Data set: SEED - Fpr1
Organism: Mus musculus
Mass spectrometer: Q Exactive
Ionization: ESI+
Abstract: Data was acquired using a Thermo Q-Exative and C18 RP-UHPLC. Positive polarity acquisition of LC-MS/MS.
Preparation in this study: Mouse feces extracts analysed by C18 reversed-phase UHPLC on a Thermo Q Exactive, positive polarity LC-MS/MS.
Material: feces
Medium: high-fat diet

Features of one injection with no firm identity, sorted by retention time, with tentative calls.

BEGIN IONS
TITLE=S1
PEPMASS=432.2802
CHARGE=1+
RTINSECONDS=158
86.0965 5
87.0441 5 C4H7O2+
89.0597 100 C4H9O2+ (piece *CCOCCO)
133.0858 59 C6H13O3+ (piece *CCOCCOCCO)
177.1120 14 C8H17O4+ (piece *CCOCCOCCOCCO)
415.2535 11 C18H39O10+ (NH3 lost)
END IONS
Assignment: [M+NH4]+ of C18H38O10, probably Nonaethylene glycol, OCCOCCOCCOCCOCCOCCOCCOCCOCCO.
Structure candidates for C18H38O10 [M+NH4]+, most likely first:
  Nonaethylene glycol, OCCOCCOCCOCCOCCOCCOCCOCCOCCO, p=0.88
  something else, p=0.12

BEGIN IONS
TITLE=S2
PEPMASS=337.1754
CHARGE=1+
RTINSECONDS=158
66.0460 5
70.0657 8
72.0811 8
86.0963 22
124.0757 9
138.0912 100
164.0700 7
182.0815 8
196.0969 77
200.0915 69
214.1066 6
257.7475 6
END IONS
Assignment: Tentative formulas, best first: C17H25N2O5+ (score 0.83, explains 95%). If right, neutral C17H24N2O5, [M+H]+. If C17H25N2O5+: assigned ions: 214.1066 C10H16NO4+, 200.0915 C9H14NO4+, 196.0969 C10H14NO3+, 182.0815 C9H12NO3+, 164.0700 C9H10NO2+, 138.0912 C8H12NO+, 124.0757 C7H10NO+, 86.0963 C5H12N+, 72.0811 C4H10N+, 70.0657 C4H8N+. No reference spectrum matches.

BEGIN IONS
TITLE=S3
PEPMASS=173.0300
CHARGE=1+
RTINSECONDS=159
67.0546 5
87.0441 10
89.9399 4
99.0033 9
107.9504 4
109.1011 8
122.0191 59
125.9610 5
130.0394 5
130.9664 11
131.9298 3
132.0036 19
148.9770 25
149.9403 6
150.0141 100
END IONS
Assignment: Reads as inorganic or metal-containing ion. A better scan would help confirm this.

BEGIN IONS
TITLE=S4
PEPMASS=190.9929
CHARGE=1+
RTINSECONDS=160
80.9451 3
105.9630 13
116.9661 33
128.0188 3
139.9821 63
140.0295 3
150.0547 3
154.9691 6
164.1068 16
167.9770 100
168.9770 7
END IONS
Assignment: Reads as inorganic or metal-containing ion.

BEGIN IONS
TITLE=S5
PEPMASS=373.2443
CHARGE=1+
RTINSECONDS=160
70.0655 12 C4H8N+
72.0811 3
77.0506 4
84.0445 7 C4H6NO+
84.0807 5 C5H10N+
86.0964 100 C5H12N+
116.0705 4 C5H10NO2+
132.1017 34 C6H14NO2+
140.0680 4
141.0654 3
196.1444 19 C10H18N3O+ (C7H15NO4 lost)
197.1283 28 C10H17N2O2+ (C7H16N2O3 lost)
203.0807 5 C11H11N2O2+ (C6H22N2O3 lost)
214.1547 7 C10H20N3O2+ (C7H13NO3 lost)
215.1401 6
224.1399 5 C11H18N3O2+ (C6H15NO3 lost)
225.1237 4 C11H17N2O3+ (C6H16N2O2 lost)
242.1503 15 C11H20N3O3+ (C6H13NO2 lost)
243.1335 4 C11H19N2O4+ (C6H14N2O lost)
269.1044 3
333.9442 4
355.2311 5
END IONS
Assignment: [M+H]+ of C17H32N4O5; a weak lead is Gln-Leu-Ile, CCC(C)C(NC(=O)C(CC(C)C)NC(=O)C(N)CCC(N)=O)C(=O)O or something close to it.

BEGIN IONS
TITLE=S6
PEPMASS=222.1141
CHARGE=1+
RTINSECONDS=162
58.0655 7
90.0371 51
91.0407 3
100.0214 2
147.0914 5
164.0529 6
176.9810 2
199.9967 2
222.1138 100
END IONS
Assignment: [M+H]+ of C12H16N2S, probably Xylazine, Cc1cccc(C)c1NC1=NCCCS1. The selected precursor is its M+1 isotope peak.

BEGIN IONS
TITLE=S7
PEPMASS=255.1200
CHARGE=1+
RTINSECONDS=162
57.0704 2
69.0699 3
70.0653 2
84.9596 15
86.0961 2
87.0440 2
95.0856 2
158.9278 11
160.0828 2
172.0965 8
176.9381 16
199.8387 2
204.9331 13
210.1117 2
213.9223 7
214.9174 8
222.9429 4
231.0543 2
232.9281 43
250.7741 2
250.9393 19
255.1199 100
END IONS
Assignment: Reads as inorganic or metal-containing ion.

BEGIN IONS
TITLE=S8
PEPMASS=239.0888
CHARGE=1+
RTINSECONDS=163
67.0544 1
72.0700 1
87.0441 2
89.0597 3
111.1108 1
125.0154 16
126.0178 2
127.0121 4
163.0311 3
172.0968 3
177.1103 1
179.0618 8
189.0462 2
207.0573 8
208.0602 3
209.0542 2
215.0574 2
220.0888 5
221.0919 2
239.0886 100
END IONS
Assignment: The ion is C10H16NaO5+. This ion alone may not settle the call.

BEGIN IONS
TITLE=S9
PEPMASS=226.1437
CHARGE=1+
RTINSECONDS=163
55.0547 5 C4H7+ (C8H13NO3 lost)
83.0858 7 C6H11+ (C6H9NO3 lost)
84.9597 46
90.9765 14
97.1012 13 C7H13+ (C5H7NO3 lost)
102.9704 4
124.1124 14 C8H14N+ (C4H6O3 lost)
126.0914 12 C7H12NO+ (C5H8O2 lost)
138.1279 16 C9H16N+ (C3H4O3 lost)
143.9589 3
143.9970 19
152.1071 15 C9H14NO+ (C3H6O2 lost)
158.0813 7 C7H12NO3+ (C5H8 lost)
162.0073 78
163.0024 6
166.1228 12 C10H16NO+ (C2H4O2 lost)
180.0175 3
184.9688 6
194.1176 100 C11H16NO2+ (CH4O lost)
195.1205 5
209.1300 4
END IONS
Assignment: Likely formula C12H19NO3 ([M+H]+, ion C12H20NO3+).

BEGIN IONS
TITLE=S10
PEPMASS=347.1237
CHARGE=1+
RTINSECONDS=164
70.0653 5 C4H8N+
74.0602 6 C3H8NO+
86.0965 47 C5H12N+
138.0551 15 C7H8NO2+
142.1231 10
164.0703 5 C9H10NO2+ (C8H9NO4 lost)
166.0500 10 C8H8NO3+ (C9H11NO3 lost)
182.0813 14 C9H12NO3+ (C8H7NO3 lost)
187.1438 21
198.0914 5 C13H12NO+ (C4H7NO5 lost)
215.1395 11
226.0852 18
233.1501 10
241.0972 15 C14H13N2O2+ (C3H6O4 lost)
268.0956 10
269.0935 12
283.1078 5 C16H15N2O3+ (CH2O2 + H2O lost)
286.1068 10 C16H16NO4+ (CH3NO2 lost)
287.1026 21 C15H15N2O4+ (C2H4O2 lost)
301.1174 23 C16H17N2O4+ (CH2O2 lost)
319.1272 9
347.1244 100 precursor
END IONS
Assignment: Best ion formula, uncertain: C17H19N2O6+.

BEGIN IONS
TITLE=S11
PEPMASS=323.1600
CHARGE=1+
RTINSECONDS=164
71.0760 3
81.0700 6 C6H9+
86.0967 19 C5H12N+
120.1453 4
124.0758 22 C7H10NO+ (C9H13NO4 lost)
136.0758 8 C8H10NO+ (C8H13NO4 lost)
138.0915 6 C8H12NO+ (C8H11NO4 lost)
146.0603 9 C9H8NO+ (C7H15NO4 lost)
164.0706 100 C9H10NO2+ (C7H13NO3 lost)
166.0046 4
166.0860 9 C9H12NO2+ (C7H11NO3 lost)
179.1742 4
182.0812 57 C9H12NO3+ (C7H11NO2 lost)
183.0846 6
192.0659 7 C10H10NO3+ (C6H13NO2 lost)
201.1643 4
269.1895 5
287.1995 7
305.2102 5
END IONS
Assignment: Best ion formula, uncertain: C16H23N2O5+.

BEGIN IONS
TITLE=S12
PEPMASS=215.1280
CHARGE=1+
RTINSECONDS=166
55.0546 4
57.0338 12 C3H5O+ (C8H14O3 lost)
67.0545 4 C5H7+ (C6H12O4 lost)
84.9600 5
95.0854 100 C7H11+ (C4H8O4 lost)
96.0888 4
103.0388 13 C4H7O3+ (C7H12O lost)
109.1010 5 C8H13+ (C3H6O4 lost)
123.0800 5 C8H11O+ (C3H8O3 lost)
126.0912 12
132.9027 4
133.1009 6 C10H13+ (CH6O4 lost)
141.0911 3
151.1111 20 C10H15O+ (CH2O2 + H2O lost)
151.9377 3
157.0260 23
159.1015 16 C8H15O3+ (C3H4O lost)
215.1270 22 precursor
END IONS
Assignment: Likely formula C11H18O4 ([M+H]+, ion C11H19O4+). A better scan would help confirm this.

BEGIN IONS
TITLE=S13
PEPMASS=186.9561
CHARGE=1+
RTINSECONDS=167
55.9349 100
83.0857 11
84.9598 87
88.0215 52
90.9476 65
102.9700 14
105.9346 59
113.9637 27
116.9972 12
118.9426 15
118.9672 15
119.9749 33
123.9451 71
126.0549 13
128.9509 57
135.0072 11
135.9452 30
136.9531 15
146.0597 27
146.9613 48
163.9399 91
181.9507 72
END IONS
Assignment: Reads as inorganic or metal-containing ion.

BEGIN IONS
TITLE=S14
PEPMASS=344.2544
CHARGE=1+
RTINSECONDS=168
70.0655 4 C4H8N+
72.0810 45 C4H10N+
86.0965 100 C5H12N+
185.1648 85 C10H21N2O+ (C7H13NO3 lost)
186.1671 5
199.1806 6 C11H23N2O+ (C6H11NO3 lost)
213.1597 24 C11H21N2O2+ (C6H13NO2 lost)
245.1857 6 C12H25N2O3+ (C5H9NO lost)
END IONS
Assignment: [M+H]+ of C17H33N3O4; a weak lead is Val-Leu-Ile, CCC(C)C(NC(=O)C(CC(C)C)NC(=O)C(N)C(C)C)C(=O)O or something close to it. Likely class: Polypeptides.
Structure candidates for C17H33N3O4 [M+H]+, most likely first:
  Val-Ile-Ile, CCC(C)C(NC(=O)C(NC(=O)C(N)C(C)C)C(C)CC)C(=O)O, p=0.06
  Val-Ile-Leu, CCC(C)C(NC(=O)C(N)C(C)C)C(=O)NC(CC(C)C)C(=O)O, p=0.04
  Val-Leu-Ile, CCC(C)C(NC(=O)C(CC(C)C)NC(=O)C(N)C(C)C)C(=O)O, p=0.03
  something else, p=0.87

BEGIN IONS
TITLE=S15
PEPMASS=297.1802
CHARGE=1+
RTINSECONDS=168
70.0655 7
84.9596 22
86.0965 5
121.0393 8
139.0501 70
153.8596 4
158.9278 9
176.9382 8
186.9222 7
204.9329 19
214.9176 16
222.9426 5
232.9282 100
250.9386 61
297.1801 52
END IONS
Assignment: Reads as inorganic or metal-containing ion.

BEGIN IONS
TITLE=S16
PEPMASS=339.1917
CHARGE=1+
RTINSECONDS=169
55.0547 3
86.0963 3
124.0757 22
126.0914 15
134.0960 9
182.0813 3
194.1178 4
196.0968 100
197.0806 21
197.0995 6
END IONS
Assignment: Best ion formula, uncertain: C20H28NaO3+. This ion alone may not settle the call. Some main peaks are unassigned, so the spectrum may be mixed.

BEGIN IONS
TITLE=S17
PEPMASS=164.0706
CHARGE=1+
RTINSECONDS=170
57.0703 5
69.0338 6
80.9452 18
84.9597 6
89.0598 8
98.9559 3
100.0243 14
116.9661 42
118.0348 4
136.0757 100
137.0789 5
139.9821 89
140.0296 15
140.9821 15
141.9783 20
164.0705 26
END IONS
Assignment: The ion is C9H10NO2+. This ion alone may not settle the call. Some main peaks are unassigned, so the spectrum may be mixed.

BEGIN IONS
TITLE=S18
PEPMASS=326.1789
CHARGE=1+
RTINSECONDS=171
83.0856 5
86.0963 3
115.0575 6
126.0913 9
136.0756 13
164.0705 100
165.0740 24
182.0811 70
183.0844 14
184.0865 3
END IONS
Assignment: Tentative formulas, best first: C17H28NO3S+ (score 0.51, explains 78%). If right, neutral C17H27NO3S, [M+H]+. If C17H28NO3S+: main product ions: 182.0811 C9H12NO3+, 164.0705 C9H10NO2+, 136.0756 C8H10NO+, 126.0913 C7H12NO+, 115.0575 C6H11S+, 83.0856 C6H11+. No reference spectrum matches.

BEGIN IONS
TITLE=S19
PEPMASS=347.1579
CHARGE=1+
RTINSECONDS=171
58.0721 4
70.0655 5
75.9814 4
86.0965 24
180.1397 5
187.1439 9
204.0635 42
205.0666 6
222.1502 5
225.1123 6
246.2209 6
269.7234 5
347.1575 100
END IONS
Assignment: Fragments with one fitting formula: 86.0965 C5H12N+, 70.0655 C4H8N+. Commonly read as 86.0965 (leucine or isoleucine immonium), though other structures fit. Formula: undetermined. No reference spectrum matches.

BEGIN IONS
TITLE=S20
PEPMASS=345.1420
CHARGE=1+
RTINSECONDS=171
72.0810 16 C4H10N+
86.0965 54 C5H12N+
87.0999 2
185.1649 28
186.1678 6
204.0630 26 C7H6N7O+ (C7H11NO2 lost)
207.0501 5
213.1591 9
214.1636 2
231.1717 2
345.1424 100 precursor
END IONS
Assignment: Best ion formula, uncertain: C14H17N8O3+. Possibly formed in the source.

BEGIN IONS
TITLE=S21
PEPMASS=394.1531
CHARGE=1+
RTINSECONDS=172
70.0654 7 C4H8N+
72.0809 7 C4H10N+
81.0699 11 C6H9+
86.0965 33 C5H12N+
121.1010 6 C9H13+
123.1168 100 C9H15+
124.1204 5
126.0221 22 C2H8NO3S+
147.0916 14
151.1117 18 C10H15O+
157.0858 15 C8H13O3+
169.1215 4 C10H17O2+
175.0861 14
187.1328 12 C10H19O3+
195.1013 12 C11H15O3+ (C5H13NO5S lost)
217.0972 6
225.1489 23 C13H21O3+ (C3H7NO5S lost)
251.1275 7 C14H19O4+ (C2H9NO4S lost)
291.1323 5
335.1225 19
352.1501 7
378.1303 17
END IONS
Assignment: Best ion formula, uncertain: C16H28NO8S+.

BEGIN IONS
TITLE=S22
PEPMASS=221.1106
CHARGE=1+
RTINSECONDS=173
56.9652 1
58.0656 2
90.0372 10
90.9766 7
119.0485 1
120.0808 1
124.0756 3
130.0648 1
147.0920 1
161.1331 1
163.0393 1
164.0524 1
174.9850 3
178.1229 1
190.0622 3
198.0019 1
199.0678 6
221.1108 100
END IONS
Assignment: [M+H]+ of C12H16N2S; best candidate, uncertain: Xylazine, Cc1cccc(C)c1NC1=NCCCS1.
